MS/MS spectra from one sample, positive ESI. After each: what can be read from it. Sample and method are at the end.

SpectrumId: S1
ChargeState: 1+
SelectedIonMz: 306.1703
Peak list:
'96.081': 6 (C6H10N+)
'119.086': 1 (C9H11+)
'130.086': 2 (C6H12NO2+)
'162.091': 1 (C10H12NO+)
'188.107': 1 (C12H14NO+)
'191.071': 1 (C11H11O3+)
'214.086': 1
'216.102': 1 (C13H14NO2+ loss of C4H10O2)
'218.117': 1 (C13H16NO2+ loss of C4H8O2)
'220.916': 1
'228.101': 1
'228.138': 1
'246.112': 1
'246.148': 1
'256.133': 2 (C16H18NO2+ loss of CH6O2)
'260.090': 2
'260.128': 1
'262.143': 1
'274.107': 1
'274.144': 10 (C16H20NO3+ loss of CH4O)
'278.102': 1
'288.086': 1
'288.120': 1
'288.144': 1
'288.160': 1 (C17H22NO3+ loss of H2O)
'289.118': 1
'303.331': 1
'306.170': 100 (C17H24NO4+ precursor)
-> Likely formula C17H23NO4 ([M+H]+, ion C17H24NO4+). (p = 0.76). RT = 2.5 min.
Structure candidates for C17H23NO4 [M+H]+, most likely first: 0.18 COC1CC=C2CCN3CCCC4(O)COC(=O)C=C4C23C1; 0.82 not listed

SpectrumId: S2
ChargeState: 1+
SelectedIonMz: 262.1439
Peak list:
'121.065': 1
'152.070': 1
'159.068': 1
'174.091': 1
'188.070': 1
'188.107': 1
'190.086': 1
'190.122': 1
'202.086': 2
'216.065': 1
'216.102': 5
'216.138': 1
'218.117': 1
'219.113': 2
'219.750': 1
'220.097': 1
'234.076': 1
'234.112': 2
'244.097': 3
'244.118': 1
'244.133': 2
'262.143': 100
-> Losses from the precursor: C3H6 to 220.097, CH2O2 to 216.138, C2H6O to 216.102. RT = 2.8 min

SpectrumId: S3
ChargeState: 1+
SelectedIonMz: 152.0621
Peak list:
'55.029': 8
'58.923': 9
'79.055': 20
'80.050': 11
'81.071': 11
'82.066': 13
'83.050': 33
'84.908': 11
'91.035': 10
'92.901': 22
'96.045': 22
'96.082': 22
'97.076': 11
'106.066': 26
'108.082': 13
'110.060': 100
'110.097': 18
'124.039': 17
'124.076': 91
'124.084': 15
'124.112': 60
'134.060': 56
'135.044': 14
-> No confident match or formula. RT = 2.4 min

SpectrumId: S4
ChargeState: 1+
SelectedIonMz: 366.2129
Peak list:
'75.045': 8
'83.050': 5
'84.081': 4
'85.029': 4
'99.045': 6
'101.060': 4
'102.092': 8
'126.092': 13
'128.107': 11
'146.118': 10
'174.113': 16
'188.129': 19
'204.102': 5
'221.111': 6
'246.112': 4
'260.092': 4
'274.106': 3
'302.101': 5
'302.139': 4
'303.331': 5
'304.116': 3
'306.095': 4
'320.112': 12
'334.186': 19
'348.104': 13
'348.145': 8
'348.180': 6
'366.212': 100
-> Candidate ion formulas, none certain: C16H32NO8+, score 0.42. By mass alone: 102.092 C5H12NO+, 101.060 C5H9O2+, 99.045 C5H7O2+, 85.029 C4H5O2+, 84.081 C5H10N+, 83.050 C5H7O+, 75.045 C3H7O2+. RT = 2.6 min

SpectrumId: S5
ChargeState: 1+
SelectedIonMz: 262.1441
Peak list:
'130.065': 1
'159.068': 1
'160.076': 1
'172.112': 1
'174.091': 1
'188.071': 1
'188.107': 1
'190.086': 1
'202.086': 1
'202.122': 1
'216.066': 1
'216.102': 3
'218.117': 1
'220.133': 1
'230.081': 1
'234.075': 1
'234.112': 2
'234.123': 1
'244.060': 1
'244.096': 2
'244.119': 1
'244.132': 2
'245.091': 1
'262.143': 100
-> Best ion formula, uncertain: C15H20NO3+. The call may need more than this one scan. RT = 2.5 min

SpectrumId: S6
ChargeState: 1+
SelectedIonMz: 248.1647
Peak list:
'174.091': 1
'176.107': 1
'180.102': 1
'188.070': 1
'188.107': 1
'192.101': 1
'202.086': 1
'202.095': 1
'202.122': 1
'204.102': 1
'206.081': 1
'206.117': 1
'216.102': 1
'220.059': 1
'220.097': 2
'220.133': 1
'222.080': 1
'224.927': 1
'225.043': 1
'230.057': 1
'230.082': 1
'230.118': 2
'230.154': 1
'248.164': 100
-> Composition C15H22NO2+; not identified further. This ion alone may not settle the call. RT = 2.6 min

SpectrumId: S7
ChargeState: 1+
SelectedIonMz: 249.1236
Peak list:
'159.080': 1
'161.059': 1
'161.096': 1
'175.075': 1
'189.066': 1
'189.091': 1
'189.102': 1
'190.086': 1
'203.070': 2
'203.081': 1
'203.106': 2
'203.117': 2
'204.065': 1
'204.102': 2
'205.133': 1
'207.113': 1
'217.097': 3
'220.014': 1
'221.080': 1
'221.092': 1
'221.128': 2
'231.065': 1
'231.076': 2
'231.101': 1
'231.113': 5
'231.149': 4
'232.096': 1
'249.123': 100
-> Best ion formula, uncertain: C13H17N2O3+. RT = 2.5 min

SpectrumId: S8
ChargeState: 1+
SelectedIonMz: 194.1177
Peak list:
'58.066': 1 (C3H8N+)
'121.089': 1 (C8H11N+•)
'134.060': 1 (C8H8NO+ loss of C3H8O)
'135.044': 6 (C8H7O2+ loss of C3H9N)
'148.076': 1 (C9H10NO+ loss of C2H6O)
'148.112': 1 (C10H14N+ loss of CH2O2)
'152.071': 1 (C8H10NO2+ loss of C3H6)
'162.055': 1
'162.091': 1 (C10H12NO+ loss of CH4O)
'166.050': 1
'166.086': 1 (C9H12NO2+ loss of C2H4)
'171.014': 1
'176.071': 1
'176.107': 2 (C11H14NO+ loss of H2O)
'194.118': 100 (C11H16NO2+ precursor)
-> Composition C11H16NO2+; not identified further. This scan alone may not settle the call. (p = 0.96). RT = 2.5 min

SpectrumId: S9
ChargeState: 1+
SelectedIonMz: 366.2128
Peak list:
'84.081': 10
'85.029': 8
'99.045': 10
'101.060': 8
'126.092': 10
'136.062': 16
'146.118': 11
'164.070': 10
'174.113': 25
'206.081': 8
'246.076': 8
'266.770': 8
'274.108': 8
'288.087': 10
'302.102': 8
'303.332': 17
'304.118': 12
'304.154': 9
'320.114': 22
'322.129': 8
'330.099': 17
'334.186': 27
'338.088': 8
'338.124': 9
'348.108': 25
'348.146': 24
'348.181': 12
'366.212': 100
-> By mass alone: 126.092 C7H12NO+, 101.060 C5H9O2+, 99.045 C5H7O2+, 85.029 C4H5O2+, 84.081 C5H10N+. RT = 2.5 min

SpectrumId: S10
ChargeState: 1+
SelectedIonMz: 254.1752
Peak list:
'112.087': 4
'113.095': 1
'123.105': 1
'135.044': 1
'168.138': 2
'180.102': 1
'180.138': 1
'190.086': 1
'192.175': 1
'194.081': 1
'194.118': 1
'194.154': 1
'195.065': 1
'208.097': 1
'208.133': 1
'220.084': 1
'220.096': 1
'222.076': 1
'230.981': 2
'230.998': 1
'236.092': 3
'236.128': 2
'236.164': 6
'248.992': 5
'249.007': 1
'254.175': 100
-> Best ion formula, uncertain: C14H24NO3+. The call may need more than this one scan. RT = 2.6 min

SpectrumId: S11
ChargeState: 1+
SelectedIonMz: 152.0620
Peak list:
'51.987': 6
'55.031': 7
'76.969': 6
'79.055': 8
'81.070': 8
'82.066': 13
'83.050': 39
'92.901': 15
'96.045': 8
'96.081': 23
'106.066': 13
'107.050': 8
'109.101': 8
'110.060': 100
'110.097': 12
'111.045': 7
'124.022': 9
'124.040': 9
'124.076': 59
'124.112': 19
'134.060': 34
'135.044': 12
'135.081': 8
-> Unassigned. RT = 2.7 min

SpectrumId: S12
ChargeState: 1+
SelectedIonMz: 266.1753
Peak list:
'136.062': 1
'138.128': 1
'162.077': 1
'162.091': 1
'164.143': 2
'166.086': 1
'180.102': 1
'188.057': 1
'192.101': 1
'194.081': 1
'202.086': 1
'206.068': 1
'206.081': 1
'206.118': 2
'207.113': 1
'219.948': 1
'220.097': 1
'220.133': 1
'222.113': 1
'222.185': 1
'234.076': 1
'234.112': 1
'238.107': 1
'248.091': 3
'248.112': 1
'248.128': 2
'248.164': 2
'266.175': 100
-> Composition C15H24NO3+; not identified further. RT = 2.5 min

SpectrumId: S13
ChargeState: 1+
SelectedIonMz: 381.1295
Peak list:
'73.008': 3
'110.060': 3 (C6H8NO+)
'152.071': 3 (C8H10NO2+)
'218.790': 11
'274.108': 4 (C15H16NO4+)
'303.342': 13
'313.085': 4
'317.114': 7 (C16H17N2O5+ loss of CH2O2 + H2O)
'321.108': 5
'335.126': 14 (C16H19N2O6+ loss of CH2O2)
'335.161': 3
'337.143': 3
'345.108': 6 (C17H17N2O6+ loss of 2 H2O)
'345.145': 4
'349.103': 5 (C16H17N2O7+ loss of CH4O)
'349.140': 4
'363.082': 4
'363.120': 22 (C17H19N2O7+ loss of H2O)
'363.155': 10
'381.130': 100 (C17H21N2O8+ precursor)
-> Best ion formula, uncertain: C17H21N2O8+. (p = 0.55). RT = 2.5 min.
Structure candidates for C17H20N2O8 [M+H]+, most likely first: 0.13 3,5-bis(4-carboxybutanoylamino)benzoic acid, O=C(O)CCCC(=O)Nc1cc(NC(=O)CCCC(=O)O)cc(C(=O)O)c1; 0.87 not listed

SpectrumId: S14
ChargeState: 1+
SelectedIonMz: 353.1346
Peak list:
'224.754': 2
'242.199': 2
'261.123': 2 (C14H17N2O3+ loss of C2H4O4)
'263.139': 2 (C14H19N2O3+ loss of C2H2O4)
'273.124': 3 (C15H17N2O3+ loss of CH4O4)
'275.103': 2 (C14H15N2O4+ loss of C2H6O3)
'275.139': 2 (C15H19N2O3+ loss of CH2O4)
'279.100': 2
'289.119': 4 (C15H17N2O4+ loss of CH2O2 + H2O)
'290.104': 3 (C15H16NO5+ loss of CH5NO2)
'291.135': 3 (C15H19N2O4+ loss of CH2O3)
'293.114': 4 (C14H17N2O5+ loss of C2H4O2)
'303.134': 4
'303.331': 3
'303.347': 2
'307.097': 3
'307.129': 5 (C15H19N2O5+ loss of CH2O2)
'309.146': 3 (C15H21N2O5+ loss of CO2)
'317.114': 5 (C16H17N2O5+ loss of 2 H2O)
'318.096': 2
'321.109': 3 (C15H17N2O6+ loss of CH4O)
'325.106': 2
'325.140': 2 (C15H21N2O6+ loss of CO)
'335.090': 3
'335.125': 18 (C16H19N2O6+ loss of H2O)
'335.160': 5
'336.108': 2 (C16H18NO7+ loss of NH3)
'353.135': 100 (C16H21N2O7+ precursor)
-> Composition C16H21N2O7+; not identified further. This scan alone may not settle the call. (p = 0.93). RT = 2.4 min

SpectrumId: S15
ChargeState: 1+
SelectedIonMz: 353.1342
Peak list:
'124.076': 2 (C7H10NO+)
'175.076': 3 (C11H11O2+)
'218.945': 4
'218.957': 4
'237.054': 2 (C15H9O3+)
'256.319': 2
'261.124': 4 (C14H17N2O3+ loss of C2H4O4)
'263.140': 2 (C14H19N2O3+ loss of C2H2O4)
'273.123': 3 (C12H19NO6+•)
'275.103': 5 (C14H15N2O4+ loss of C2H6O3)
'279.101': 3
'289.119': 3 (C15H17N2O4+ loss of CH2O2 + H2O)
'291.133': 5
'293.114': 2 (C14H17N2O5+ loss of C2H4O2)
'303.098': 3 (C15H15N2O5+ loss of CH6O2)
'303.135': 6
'303.336': 10
'307.130': 5 (C15H19N2O5+ loss of CH2O2)
'307.164': 2
'309.110': 3 (C14H17N2O6+ loss of C2H4O)
'309.145': 2 (C15H21N2O5+ loss of CO2)
'317.114': 5 (C16H17N2O5+ loss of 2 H2O)
'321.109': 3 (C15H17N2O6+ loss of CH4O)
'335.090': 3
'335.124': 24 (C16H19N2O6+ loss of H2O)
'335.159': 9
'336.108': 3 (C16H18NO7+ loss of NH3)
'353.135': 100 (C16H21N2O7+ precursor)
-> Best ion formula, uncertain: C16H21N2O7+. (p = 0.84). RT = 2.5 min

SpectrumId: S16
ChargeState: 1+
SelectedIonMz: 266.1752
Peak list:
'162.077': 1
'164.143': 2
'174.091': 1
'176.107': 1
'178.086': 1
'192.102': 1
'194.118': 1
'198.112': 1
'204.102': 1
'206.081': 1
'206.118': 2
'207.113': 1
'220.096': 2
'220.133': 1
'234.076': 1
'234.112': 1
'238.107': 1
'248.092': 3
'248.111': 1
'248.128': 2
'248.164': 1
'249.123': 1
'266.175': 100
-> Composition C15H24NO3+; not identified further. RT = 2.7 min

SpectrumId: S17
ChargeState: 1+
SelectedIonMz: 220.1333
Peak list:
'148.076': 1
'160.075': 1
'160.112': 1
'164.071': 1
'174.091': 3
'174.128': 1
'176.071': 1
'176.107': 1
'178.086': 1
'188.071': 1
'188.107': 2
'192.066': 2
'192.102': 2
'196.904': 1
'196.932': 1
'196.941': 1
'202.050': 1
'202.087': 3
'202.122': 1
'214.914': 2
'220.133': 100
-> Composition C13H18NO2+; not identified further. RT = 2.6 min

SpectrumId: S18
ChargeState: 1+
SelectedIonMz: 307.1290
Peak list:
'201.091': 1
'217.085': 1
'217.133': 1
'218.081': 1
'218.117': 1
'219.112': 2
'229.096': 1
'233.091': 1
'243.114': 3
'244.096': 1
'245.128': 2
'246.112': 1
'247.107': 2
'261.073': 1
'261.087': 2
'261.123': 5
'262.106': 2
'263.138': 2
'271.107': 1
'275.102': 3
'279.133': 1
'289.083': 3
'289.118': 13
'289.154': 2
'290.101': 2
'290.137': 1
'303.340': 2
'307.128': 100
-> Losses from the precursor: CH2O2 to 261.123, CH2O2 + H2O to 243.114. RT = 2.4 min

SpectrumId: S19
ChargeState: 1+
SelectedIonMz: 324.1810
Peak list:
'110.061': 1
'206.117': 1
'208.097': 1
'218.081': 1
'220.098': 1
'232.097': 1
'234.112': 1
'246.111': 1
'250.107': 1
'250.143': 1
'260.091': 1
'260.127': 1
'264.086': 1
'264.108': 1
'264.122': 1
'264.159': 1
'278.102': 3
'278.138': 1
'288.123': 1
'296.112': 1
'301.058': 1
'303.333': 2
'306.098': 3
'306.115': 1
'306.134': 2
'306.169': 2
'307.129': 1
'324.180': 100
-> Best ion formula, uncertain: C17H26NO5+. RT = 2.6 min

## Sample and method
Listed for the study as a whole: Synechococcus, environmental samples
Acquired on: Orbitrap QExactive HF
Preparation in this study: Solid-phase extracted DOM and algal extracts, reversed-phase LC, Orbitrap Q Exactive HF, positive mode MS2.
Material: marine DOM
Data set: DOM Interlab-LCMS 2021 - lab15
MassIVE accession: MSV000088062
